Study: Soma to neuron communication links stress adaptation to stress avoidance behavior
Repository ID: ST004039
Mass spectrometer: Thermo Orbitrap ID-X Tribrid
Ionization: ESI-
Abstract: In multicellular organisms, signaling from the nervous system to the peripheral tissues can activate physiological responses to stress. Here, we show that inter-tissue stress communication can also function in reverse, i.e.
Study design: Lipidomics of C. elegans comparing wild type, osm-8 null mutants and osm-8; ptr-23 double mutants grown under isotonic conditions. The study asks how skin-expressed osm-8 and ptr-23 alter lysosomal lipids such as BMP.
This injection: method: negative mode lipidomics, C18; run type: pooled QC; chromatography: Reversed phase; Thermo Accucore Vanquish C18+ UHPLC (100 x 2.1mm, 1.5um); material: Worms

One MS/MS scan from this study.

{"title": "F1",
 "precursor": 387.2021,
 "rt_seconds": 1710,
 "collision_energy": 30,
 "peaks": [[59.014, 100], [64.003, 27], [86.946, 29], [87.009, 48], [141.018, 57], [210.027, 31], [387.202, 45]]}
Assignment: Ion formula probably C19H31O8-. This scan alone may not settle the call. The spectrum may be mixed.
Fragment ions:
387.202 = C19H31O8- precursor
87.009 = C3H3O3-
59.014 = C2H3O2-
